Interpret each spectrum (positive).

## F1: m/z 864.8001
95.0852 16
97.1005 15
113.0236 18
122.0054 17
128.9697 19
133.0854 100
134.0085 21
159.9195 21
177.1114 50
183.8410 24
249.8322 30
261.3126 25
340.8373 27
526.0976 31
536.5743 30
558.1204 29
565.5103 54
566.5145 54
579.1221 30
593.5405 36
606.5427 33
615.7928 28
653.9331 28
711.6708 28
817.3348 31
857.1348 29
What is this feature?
Ion formula probably C54H106NO6+. Eluted at 12.5 min. Collision energy 35.

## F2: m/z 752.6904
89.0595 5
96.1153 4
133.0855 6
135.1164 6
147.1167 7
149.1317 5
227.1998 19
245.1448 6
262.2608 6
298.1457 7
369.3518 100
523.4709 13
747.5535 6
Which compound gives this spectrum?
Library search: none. Tentative formulas, best first: C50H90NO3+ (63% of fragment height). If right, neutral C50H86O3, [M+NH4]+. Under C50H90NO3+: main product ions: 369.3518 C27H45+, 227.1998 C14H27O2+, 149.1317 C11H17+, 147.1167 C11H15+, 135.1164 C10H15+. Eluted at 12.5 min. Collision energy 35.

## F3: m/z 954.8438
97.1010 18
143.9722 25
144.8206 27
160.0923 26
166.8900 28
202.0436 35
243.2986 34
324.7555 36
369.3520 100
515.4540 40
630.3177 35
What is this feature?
Ion formula probably C61H112NO6+. This scan alone may not settle the call. Much of the strong signal is not assigned to this ion. Eluted at 12.5 min. Collision energy 35.

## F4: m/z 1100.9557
177.0905 5 C11H13O2+
215.0334 8 C12H7O4+
237.0906 4
243.1012 3
263.0696 9 C17H11O3+
271.0959 26 C16H15O4+
281.0800 7 C17H13O4+
293.1523 3
309.0749 5 C18H13O5+
309.1481 2
319.1321 22 C21H19O3+
337.1427 14 C21H21O4+
347.1273 11 C22H19O4+
349.2160 3
365.1383 26 C22H21O5+
375.1954 27 C25H27O3+
393.2055 11 C25H29O4+
403.1904 13 C26H27O4+
405.2807 2
421.1673 2
421.2005 67 C26H29O5+
431.2579 8 C29H35O3+
449.2682 5 C29H37O4+
459.2521 2
477.2628 44 C30H37O5+
533.3253 35
757.6110 11 C51H81O4+
785.6060 100
What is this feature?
Ion formula probably C72H126NO6+. This scan alone may not settle the call. Eluted at 12.5 min. Collision energy 35.

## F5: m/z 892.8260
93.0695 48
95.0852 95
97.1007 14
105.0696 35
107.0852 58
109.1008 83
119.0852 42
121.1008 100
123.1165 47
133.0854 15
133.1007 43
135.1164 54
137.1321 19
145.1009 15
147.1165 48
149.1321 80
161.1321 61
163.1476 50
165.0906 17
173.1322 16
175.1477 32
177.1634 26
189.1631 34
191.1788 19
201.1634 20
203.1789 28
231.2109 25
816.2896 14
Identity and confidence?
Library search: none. No formula scored well. Small ions: 173.1322 C13H17+, 163.1476 C12H19+, 161.1321 C12H17+, 149.1321 C11H17+, 147.1165 C11H15+, 145.1009 C11H13+, 137.1321 C10H17+, 135.1164 C10H15+, 123.1165 C9H15+, 121.1008 C9H13+, 119.0852 C9H11+, 109.1008 C8H13+, 107.0852 C8H11+, 105.0696 C8H9+, 97.1007 C7H13+, 95.0852 C7H11+, 93.0695 C7H9+. Eluted at 12.6 min. Collision energy 35.

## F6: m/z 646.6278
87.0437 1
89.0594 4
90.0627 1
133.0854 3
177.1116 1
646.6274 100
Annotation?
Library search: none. No formula scored well. Small ions: 89.0594 C4H9O2+, 87.0437 C4H7O2+. Often a marker: 89.0594 (polyethylene glycol unit); isomers are possible. Eluted at 12.6 min. Collision energy 35.

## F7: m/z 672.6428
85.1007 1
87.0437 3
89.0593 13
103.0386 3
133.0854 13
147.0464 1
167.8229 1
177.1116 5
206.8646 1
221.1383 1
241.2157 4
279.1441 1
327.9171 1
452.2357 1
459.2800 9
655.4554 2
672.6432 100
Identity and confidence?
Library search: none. No formula scored well. Small ions: 103.0386 C4H7O3+, 89.0593 C4H9O2+, 87.0437 C4H7O2+, 85.1007 C6H13+. Often a marker: 89.0593 (polyethylene glycol unit); isomers are possible. The spectrum may be mixed. Eluted at 12.6 min. Collision energy 35.

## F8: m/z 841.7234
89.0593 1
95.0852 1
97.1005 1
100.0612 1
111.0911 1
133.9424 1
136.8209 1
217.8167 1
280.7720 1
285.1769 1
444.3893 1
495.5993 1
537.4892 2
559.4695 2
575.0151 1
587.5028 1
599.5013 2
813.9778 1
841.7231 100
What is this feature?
Ion formula C52H98NaO6+; adduct and structure open. This scan alone may not settle the call. Eluted at 12.6 min. Collision energy 35.

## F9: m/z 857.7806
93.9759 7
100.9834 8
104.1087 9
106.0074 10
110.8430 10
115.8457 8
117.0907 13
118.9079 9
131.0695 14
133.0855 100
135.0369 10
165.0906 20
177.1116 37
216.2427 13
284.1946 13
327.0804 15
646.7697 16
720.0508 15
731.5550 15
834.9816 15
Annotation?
Ion formula probably C55H102NO5+. Eluted at 12.6 min. Collision energy 35.

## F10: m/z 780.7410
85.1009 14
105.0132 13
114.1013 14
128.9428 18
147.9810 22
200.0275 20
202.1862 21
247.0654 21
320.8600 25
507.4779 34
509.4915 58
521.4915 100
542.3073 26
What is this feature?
Ion formula probably C49H98NO5+. Eluted at 12.6 min. Collision energy 35.

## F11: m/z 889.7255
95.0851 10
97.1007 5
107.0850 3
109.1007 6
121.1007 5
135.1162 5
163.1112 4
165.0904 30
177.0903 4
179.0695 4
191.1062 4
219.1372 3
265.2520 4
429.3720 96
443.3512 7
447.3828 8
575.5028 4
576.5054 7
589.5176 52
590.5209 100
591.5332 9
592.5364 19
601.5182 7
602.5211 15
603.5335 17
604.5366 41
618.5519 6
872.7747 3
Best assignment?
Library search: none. No formula scored well. Small ions: 121.1007 C9H13+, 109.1007 C8H13+, 95.0851 C7H11+. The spectrum may be mixed. Eluted at 12.6 min. Collision energy 35.

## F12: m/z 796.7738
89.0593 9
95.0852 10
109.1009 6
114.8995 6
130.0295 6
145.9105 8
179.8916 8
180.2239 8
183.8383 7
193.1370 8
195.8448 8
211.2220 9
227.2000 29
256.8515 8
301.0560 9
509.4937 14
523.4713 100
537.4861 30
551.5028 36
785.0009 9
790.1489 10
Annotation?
Ion formula probably C50H102NO5+. Much of the strong signal is not assigned to this ion. Eluted at 12.6 min. Collision energy 35.

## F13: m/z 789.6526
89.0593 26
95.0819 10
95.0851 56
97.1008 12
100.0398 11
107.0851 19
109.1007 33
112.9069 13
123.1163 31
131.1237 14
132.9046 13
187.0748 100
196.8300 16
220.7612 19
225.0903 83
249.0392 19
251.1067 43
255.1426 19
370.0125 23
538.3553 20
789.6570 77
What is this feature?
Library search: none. No formula scored well. Small ions: 123.1163 C9H15+, 109.1007 C8H13+, 107.0851 C8H11+, 97.1008 C7H13+, 95.0851 C7H11+, 89.0593 C4H9O2+. Often a marker: 89.0593 (polyethylene glycol unit); isomers are possible. Eluted at 12.6 min. Collision energy 35.

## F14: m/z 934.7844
135.0803 1
137.0959 2
149.0957 2
163.1114 5 C11H15O+
165.0907 40 C10H13O2+
177.0907 2
179.0700 4 C10H11O3+
191.1063 4
195.0649 2
205.1220 4
219.1372 2
296.0757 1
326.7734 1
372.4492 1
373.3114 1
401.3425 2
411.3628 2
429.3722 100 C29H49O2+
430.3741 2
431.3541 1
443.3518 7 C29H47O3+
447.3826 11 C29H51O3+
480.7256 1
572.7349 1
681.4697 1
719.0237 1
871.7194 1
881.7591 1
What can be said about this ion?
[M+NH4]+ of C60H100O6; a weak lead is Cc1c(C)c2c(c(C)c1O)CC(CC(=O)OC1Cc3c(C)c(O)c(C)c(C)c3OC1(C)CCCC(C)CCCC(C)CCCC(C)C)C(C)(CCCC(C)CCCC(C)CCCC(C)C)O2 or something close to it. Likely class: Prenol lipids. Eluted at 12.6 min. Collision energy 35.
Chance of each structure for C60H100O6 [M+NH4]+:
- 0.46 Cc1c(C)c2c(c(C)c1O)CC(CC(=O)OC1Cc3c(C)c(O)c(C)c(C)c3OC1(C)CCCC(C)CCCC(C)CCCC(C)C)C(C)(CCCC(C)CCCC(C)CCCC(C)C)O2
- 0.54 something else

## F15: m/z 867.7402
93.0697 1 C7H9+
93.9310 1
94.8707 1
95.0851 1 C7H11+
97.1007 1 C7H13+
190.7821 1
240.1358 1 C13H20O4+•
249.8067 1
458.3272 1
512.5459 1
563.5002 3 C36H67O4+
577.5184 2 C37H69O4+
585.4849 3 C38H65O4+
589.5181 1 C38H69O4+
600.2202 1
734.1180 1
793.1716 1
867.7388 100 precursor
Annotation?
Ion formula probably C56H99O6+. This scan alone may not settle the call. Eluted at 12.6 min. Collision energy 35.

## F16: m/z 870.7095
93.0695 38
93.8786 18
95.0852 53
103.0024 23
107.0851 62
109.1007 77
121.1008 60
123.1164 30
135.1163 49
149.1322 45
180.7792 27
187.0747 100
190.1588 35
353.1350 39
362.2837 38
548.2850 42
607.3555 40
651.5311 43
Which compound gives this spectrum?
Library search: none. No formula scored well. Small ions: 149.1322 C11H17+, 135.1163 C10H15+, 123.1164 C9H15+, 121.1008 C9H13+, 109.1007 C8H13+, 107.0851 C8H11+, 103.0024 C3H3O4+, 95.0852 C7H11+, 93.0695 C7H9+. Eluted at 12.7 min. Collision energy 35.

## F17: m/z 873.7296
94.0938 1
95.0850 2
109.1008 3
112.0157 2
149.0962 2
151.0747 6 C9H11O2+
165.0903 46 C10H13O2+
171.1301 2
175.0746 2
177.0904 2
189.0902 3
203.1061 3
205.1228 3
210.9132 2
260.2478 2
283.1323 7 C18H19O3+
301.1423 10 C18H21O4+
416.3649 7
427.3561 16 C29H47O2+
429.3716 7 C29H49O2+
463.3244 3
549.4290 100 C37H57O3+
565.4244 3
567.4392 13 C37H59O4+
604.9047 3
873.7271 14 precursor
Best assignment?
Ion formula probably C58H97O5+. This scan alone may not settle the call. Eluted at 12.7 min. Collision energy 35.

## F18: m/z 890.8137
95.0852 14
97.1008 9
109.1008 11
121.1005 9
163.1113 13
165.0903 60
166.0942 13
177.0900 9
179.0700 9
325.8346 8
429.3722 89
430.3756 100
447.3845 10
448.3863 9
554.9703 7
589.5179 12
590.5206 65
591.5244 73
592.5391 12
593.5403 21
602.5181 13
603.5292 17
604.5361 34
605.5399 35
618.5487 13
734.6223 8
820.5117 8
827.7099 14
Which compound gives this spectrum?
Ion formula probably C56H108NO6+. Eluted at 12.7 min. Collision energy 35.

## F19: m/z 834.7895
89.0593 62
89.0616 8
100.0830 7
102.1239 6
104.0021 7
109.1010 8 C8H13+
117.0906 11 C6H13O2+
128.8754 8
130.8715 9
133.0854 100
177.1117 38
177.2111 10
221.1381 15
315.2888 12 C19H39O3+
451.1098 13
522.1535 13
549.4808 12
561.4834 16
635.3842 28
758.4943 12
817.5907 20
825.5360 13
Identity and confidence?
Ion formula probably C53H104NO5+. The spectrum may be mixed. Eluted at 12.7 min. Collision energy 35.

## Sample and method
Sample origin: Homo sapiens
MS platform: Obitrap ID-X Tribrid
This injection: time: 219 days post-mortem; decomposition stage: Skeletonised; clinical group: deceased body donor; material: tibial bone; method: reversed-phase C18, positive ESI, lipidomics
Title: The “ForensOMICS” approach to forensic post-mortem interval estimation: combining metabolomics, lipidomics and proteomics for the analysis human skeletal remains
